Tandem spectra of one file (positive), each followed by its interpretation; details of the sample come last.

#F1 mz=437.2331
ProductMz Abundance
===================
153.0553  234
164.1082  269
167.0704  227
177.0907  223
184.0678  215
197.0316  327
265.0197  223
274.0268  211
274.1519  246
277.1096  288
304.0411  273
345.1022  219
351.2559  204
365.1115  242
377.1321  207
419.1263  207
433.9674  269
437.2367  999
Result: Best ion formula, uncertain: C18H38NaO10+. Another ion of the same compound would help confirm this. Much of the strong signal is not assigned to this ion. Retention 2.3 min.

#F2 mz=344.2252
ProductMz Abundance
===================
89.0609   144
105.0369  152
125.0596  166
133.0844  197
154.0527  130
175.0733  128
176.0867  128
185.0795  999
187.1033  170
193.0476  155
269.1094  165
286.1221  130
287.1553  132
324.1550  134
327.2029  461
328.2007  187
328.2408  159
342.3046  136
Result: Best ion formula, uncertain: C14H34NO8+. The call may need more than this one scan. Much of the strong signal is not assigned to this ion. Retention 2.3 min.

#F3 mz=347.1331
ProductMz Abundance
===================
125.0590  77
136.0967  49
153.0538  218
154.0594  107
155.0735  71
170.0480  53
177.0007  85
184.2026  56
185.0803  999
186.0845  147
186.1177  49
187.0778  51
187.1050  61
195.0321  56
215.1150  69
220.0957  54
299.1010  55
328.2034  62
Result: Likely formula C15H22O9 ([M+H]+, ion C15H23O9+). Confidence 0.81. Retention 2.3 min.
Peaks: m/z 185.0803 C9H13O4+; m/z 153.0538 C8H9O3+; m/z 125.0590 C7H9O2+

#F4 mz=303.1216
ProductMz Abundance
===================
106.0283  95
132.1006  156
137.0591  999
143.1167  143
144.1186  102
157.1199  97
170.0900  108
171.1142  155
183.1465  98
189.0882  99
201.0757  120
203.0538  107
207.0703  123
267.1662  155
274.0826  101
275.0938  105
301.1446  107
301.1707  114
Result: Best ion formula, uncertain: C17H19O5+. A better scan would help confirm this. Retention 2.4 min.

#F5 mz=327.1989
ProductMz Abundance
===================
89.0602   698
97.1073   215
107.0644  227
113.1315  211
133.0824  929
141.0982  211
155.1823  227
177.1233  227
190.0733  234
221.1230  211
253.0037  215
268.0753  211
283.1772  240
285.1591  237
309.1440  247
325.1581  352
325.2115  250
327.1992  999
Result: Best ion formula, uncertain: C14H31O8+. Much of the strong signal is not assigned to this ion. Retention 2.4 min.

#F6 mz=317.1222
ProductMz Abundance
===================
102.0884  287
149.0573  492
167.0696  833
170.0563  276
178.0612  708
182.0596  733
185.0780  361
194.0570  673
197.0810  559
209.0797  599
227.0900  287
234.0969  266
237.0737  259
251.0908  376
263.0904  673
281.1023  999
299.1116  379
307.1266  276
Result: Best ion formula, uncertain: C14H21O8+. Confidence 0.81. Retention 2.4 min.
Peaks: m/z 299.1116 C14H19O7+ loss of H2O; m/z 281.1023 C14H17O6+ loss of 2 H2O; m/z 263.0904 C14H15O5+ loss of 3 H2O; m/z 251.0908 C13H15O5+ loss of CH6O3; m/z 237.0737 C12H13O5+ loss of C2H8O3; m/z 227.0900 C11H15O5+ loss of C3H6O3; m/z 209.0797 C11H13O4+; m/z 197.0810 C10H13O4+; m/z 194.0570 C10H10O4+•; m/z 178.0612 C10H10O3+•; m/z 170.0563 C8H10O4+•; m/z 167.0696 C9H11O3+

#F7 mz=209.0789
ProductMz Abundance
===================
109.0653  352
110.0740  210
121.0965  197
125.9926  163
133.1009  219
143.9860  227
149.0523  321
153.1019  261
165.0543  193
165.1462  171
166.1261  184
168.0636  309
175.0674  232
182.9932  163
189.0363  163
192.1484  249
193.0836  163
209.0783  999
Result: Small ions: 133.1009 C10H13+, 121.0965 C4H13N2O2+, 109.0653 C7H9O+. Retention 2.4 min.

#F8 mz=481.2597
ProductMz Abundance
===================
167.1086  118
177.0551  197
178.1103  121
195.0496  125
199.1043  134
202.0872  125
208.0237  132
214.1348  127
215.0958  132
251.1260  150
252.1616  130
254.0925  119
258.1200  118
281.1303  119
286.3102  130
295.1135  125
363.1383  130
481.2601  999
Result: Best ion formula, uncertain: C20H42NaO11+. Another ion of the same compound would help confirm this. Much of the strong signal is not assigned to this ion. Retention 2.5 min.

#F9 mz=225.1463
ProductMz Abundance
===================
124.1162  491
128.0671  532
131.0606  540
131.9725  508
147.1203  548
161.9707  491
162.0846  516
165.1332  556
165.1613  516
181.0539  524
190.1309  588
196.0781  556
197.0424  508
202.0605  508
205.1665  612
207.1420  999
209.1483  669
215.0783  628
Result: Best ion formula, uncertain: C13H21O3+. A better scan would help confirm this. Much of the strong signal is not assigned to this ion. Retention 2.5 min.

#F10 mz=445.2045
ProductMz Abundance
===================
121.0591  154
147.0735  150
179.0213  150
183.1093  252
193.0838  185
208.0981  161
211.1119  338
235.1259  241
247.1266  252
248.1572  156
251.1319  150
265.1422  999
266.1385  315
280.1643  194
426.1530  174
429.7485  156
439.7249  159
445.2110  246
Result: Best ion formula, uncertain: C21H33O10+. A better scan would help confirm this. Much of the strong signal is not assigned to this ion. Retention 2.5 min.

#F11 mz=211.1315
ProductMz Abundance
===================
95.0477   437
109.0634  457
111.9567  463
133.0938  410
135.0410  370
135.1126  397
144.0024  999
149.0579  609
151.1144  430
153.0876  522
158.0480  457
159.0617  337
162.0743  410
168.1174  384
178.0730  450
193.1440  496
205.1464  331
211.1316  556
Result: Best ion formula, uncertain: C12H19O3+. A better scan would help confirm this. Much of the strong signal is not assigned to this ion. Retention 2.5 min.

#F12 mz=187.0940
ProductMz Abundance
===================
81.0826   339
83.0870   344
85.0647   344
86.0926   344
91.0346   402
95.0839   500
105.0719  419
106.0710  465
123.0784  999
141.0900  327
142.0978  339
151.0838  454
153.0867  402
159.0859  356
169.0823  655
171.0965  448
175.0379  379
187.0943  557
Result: Neutral losses: H2O to 169.0823, CH2O2 + H2O to 123.0784. Retention 2.5 min.

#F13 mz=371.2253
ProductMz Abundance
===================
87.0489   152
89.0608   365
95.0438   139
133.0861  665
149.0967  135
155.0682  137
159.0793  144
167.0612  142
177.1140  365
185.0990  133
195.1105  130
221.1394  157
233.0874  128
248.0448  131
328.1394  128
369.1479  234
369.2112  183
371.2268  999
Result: Composition C16H35O9+; not identified further. A better scan would help confirm this. Much of the strong signal is not assigned to this ion. Retention 2.5 min.

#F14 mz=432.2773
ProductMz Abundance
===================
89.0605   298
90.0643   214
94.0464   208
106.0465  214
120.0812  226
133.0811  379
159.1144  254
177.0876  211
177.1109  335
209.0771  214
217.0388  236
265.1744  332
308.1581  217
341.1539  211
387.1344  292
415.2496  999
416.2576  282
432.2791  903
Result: Best ion formula, uncertain: C18H42NO10+. The call may need more than this one scan. Much of the strong signal is not assigned to this ion. Retention 2.6 min.

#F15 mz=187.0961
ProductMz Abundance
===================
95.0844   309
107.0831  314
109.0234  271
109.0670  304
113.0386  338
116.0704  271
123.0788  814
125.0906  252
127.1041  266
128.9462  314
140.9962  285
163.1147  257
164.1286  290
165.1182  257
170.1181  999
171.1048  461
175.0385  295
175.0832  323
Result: Best ion formula, uncertain: C9H15O4+. Much of the strong signal is not assigned to this ion. Retention 2.6 min.

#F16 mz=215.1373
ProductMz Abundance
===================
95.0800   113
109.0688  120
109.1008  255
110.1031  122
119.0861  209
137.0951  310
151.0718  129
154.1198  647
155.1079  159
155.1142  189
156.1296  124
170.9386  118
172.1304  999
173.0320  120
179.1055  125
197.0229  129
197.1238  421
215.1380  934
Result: Composition C10H19N2O3+; not identified further. A better scan would help confirm this. Much of the strong signal is not assigned to this ion. Retention 2.6 min.

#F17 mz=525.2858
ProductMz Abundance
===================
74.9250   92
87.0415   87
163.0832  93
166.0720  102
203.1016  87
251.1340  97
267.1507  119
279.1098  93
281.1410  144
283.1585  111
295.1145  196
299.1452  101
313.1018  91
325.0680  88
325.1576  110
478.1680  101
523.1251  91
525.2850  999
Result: Best ion formula, uncertain: C22H46NaO12+. Another ion of the same compound would help confirm this. Retention 2.6 min.

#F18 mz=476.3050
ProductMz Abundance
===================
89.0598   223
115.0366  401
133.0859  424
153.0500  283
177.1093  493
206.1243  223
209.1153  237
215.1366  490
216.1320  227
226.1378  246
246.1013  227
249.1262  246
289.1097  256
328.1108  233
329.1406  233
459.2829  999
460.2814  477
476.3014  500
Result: Best ion formula, uncertain: C20H46NO11+. A better scan would help confirm this. Much of the strong signal is not assigned to this ion. Retention 2.6 min.

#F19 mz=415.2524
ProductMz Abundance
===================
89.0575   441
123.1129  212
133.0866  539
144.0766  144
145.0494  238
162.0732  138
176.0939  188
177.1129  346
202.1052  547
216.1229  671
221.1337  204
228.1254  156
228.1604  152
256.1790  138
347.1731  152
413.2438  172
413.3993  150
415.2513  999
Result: Composition C18H39O10+; not identified further. A better scan would help confirm this. Much of the strong signal is not assigned to this ion. Retention 2.6 min.

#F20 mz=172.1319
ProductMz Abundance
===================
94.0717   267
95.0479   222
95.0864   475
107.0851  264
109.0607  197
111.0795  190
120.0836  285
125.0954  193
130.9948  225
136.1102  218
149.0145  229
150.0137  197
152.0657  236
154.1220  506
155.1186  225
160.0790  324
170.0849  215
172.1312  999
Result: Composition C9H18NO2+; not identified further. Possibly formed in the source. Much of the strong signal is not assigned to this ion. Retention 2.7 min.

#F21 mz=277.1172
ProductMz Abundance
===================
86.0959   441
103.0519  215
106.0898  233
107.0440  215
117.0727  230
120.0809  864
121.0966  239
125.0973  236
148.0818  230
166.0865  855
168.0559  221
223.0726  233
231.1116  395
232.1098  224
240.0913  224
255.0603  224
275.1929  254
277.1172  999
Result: Likely formula C14H16N2O4 ([M+H]+, ion C14H17N2O4+). Retention 2.7 min.

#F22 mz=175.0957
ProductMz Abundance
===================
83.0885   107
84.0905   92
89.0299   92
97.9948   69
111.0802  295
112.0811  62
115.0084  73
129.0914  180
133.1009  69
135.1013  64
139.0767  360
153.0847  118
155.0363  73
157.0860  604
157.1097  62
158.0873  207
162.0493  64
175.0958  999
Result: Composition C8H15O4+; not identified further. A better scan would help confirm this. Retention 2.7 min.

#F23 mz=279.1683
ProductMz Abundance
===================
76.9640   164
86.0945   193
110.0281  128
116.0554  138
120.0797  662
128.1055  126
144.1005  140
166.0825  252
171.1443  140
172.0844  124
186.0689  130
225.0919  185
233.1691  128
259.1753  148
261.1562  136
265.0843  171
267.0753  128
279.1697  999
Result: Best ion formula, uncertain: C15H23N2O3+. A better scan would help confirm this. Much of the strong signal is not assigned to this ion. Retention 2.7 min.

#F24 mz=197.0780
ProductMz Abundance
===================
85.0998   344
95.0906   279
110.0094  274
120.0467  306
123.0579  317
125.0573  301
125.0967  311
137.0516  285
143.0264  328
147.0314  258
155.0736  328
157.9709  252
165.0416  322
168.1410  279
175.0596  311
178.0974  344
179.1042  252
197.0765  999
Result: Composition C8H14NaO4+; not identified further. Another ion of the same compound would help confirm this. Much of the strong signal is not assigned to this ion. Retention 2.7 min.

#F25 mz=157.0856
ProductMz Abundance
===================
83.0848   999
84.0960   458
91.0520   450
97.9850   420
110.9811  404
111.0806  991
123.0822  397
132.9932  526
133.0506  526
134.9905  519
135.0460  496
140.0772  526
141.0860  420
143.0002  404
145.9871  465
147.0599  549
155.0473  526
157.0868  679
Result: Composition C8H13O3+; not identified further. Much of the strong signal is not assigned to this ion. Retention 2.7 min.

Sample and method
Sample origin: Homo sapiens
MS platform: maXis
This injection: extract: ethanol-water (1:1); material: skin swab, middle finger; method: C18 reverse phase, ESI positive, maXis Impact HD; clinical group: healthy
Dataset: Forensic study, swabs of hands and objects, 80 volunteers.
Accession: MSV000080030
